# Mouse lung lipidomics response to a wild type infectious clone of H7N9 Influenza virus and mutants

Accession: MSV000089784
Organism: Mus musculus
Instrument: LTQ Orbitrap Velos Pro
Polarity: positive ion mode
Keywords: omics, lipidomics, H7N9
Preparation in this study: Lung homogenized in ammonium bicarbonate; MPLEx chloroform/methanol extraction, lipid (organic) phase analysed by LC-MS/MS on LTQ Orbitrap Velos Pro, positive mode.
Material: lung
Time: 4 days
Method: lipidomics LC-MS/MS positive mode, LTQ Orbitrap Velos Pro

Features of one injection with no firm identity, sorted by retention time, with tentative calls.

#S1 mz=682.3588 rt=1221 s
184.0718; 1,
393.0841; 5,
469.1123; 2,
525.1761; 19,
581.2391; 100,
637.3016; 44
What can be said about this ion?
Losses from the precursor: C2H7N to 637.3016. Candidate ion formulas, none certain: C35H56NO10S+ (100% of fragment height).

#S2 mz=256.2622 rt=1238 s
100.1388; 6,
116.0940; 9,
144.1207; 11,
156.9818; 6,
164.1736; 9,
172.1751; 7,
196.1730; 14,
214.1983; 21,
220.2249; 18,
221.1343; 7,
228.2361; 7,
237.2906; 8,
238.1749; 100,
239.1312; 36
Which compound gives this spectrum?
Ion formula probably C16H34NO+. A better scan would help confirm this. Some main peaks are unassigned, so the spectrum may be mixed.

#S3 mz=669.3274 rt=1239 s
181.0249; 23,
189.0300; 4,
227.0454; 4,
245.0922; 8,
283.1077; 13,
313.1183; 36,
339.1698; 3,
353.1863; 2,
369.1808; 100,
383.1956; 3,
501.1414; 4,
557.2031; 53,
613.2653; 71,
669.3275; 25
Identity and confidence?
Losses from the precursor: C4H8 to 613.2653. Candidate ion formulas, none certain: C34H55O9P2+ (100% of fragment height).

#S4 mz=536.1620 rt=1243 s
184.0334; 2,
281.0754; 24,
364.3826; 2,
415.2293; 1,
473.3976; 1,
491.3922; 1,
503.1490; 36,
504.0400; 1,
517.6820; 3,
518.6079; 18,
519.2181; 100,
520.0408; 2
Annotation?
Likely siloxane background ion. A better scan would help confirm this. (p = 0.93)

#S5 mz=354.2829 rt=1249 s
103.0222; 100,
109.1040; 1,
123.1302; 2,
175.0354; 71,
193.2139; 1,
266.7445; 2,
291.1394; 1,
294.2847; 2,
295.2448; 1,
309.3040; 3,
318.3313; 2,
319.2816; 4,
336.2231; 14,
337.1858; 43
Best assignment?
Likely siloxane background ion. A better scan would help confirm this. (p = 0.93)

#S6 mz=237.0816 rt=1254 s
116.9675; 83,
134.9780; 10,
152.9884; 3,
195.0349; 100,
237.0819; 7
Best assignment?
Reads as calcium adduct ion (CaC8H21O3S+). (p = 0.93)

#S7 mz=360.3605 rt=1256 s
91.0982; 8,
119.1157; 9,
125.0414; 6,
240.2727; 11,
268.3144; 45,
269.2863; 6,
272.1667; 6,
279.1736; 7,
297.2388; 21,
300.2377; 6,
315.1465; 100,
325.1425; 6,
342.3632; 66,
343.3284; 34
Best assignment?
Ion formula probably C25H46N+. A better scan would help confirm this.

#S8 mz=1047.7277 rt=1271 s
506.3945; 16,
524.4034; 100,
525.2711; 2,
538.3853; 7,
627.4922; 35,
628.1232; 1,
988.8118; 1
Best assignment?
Ion formula C52H109N2O14P2+; adduct and structure open. A better scan would help confirm this. Some main peaks are unassigned, so the spectrum may be mixed.

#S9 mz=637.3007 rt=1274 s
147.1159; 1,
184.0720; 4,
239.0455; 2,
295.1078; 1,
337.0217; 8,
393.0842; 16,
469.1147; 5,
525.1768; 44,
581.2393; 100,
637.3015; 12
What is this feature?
Losses from the precursor: C4H8 to 581.2393. [M+H]+ of C33H50O8P2; best candidate, uncertain: CC(C)(C)c1ccc(OP2(=O)OCC3(CO2)COP(=O)(Oc2ccc(C(C)(C)C)cc2C(C)(C)C)OC3)c(C(C)(C)C)c1. A better scan would help confirm this. (p = 0.58).
Ranked candidates for C33H50O8P2 [M+H]+: 0.58 CC(C)(C)c1ccc(OP2(=O)OCC3(CO2)COP(=O)(Oc2ccc(C(C)(C)C)cc2C(C)(C)C)OC3)c(C(C)(C)C)c1; 0.42 none of these

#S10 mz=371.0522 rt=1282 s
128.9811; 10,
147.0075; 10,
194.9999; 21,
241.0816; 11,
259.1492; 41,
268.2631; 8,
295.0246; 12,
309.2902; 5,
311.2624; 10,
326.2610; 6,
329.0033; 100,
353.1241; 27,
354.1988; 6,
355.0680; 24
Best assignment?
Likely metal adduct ion. A better scan would help confirm this. (p = 0.76)

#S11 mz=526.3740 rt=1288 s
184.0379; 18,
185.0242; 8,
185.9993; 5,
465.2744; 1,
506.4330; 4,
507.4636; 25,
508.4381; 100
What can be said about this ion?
Ion formula probably C26H55NO7P+. What was isolated is the M+2 isotope of that ion.

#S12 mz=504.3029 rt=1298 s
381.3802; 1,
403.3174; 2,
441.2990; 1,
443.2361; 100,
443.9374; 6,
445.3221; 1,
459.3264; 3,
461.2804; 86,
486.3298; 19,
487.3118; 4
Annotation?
Ion formula C23H48NNaO7P+; adduct and structure open. A better scan would help confirm this. Some main peaks are unassigned, so the spectrum may be mixed.

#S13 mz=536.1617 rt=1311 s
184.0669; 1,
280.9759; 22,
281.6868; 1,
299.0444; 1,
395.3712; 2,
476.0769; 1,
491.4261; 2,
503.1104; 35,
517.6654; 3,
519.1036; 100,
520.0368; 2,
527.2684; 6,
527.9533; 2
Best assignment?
Likely siloxane background ion. A better scan would help confirm this. (p = 0.93)

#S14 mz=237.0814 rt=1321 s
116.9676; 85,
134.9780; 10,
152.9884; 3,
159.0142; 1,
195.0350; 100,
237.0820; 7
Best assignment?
Reads as calcium adduct ion (CaC8H21O3S+). (p = 0.93)

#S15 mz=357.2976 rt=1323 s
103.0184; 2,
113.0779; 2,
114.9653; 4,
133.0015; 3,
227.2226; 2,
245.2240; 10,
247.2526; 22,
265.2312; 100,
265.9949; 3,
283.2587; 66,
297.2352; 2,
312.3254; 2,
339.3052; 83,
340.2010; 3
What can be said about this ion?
Ion formula probably C21H41O4+. Some main peaks are unassigned, so the spectrum may be mixed.
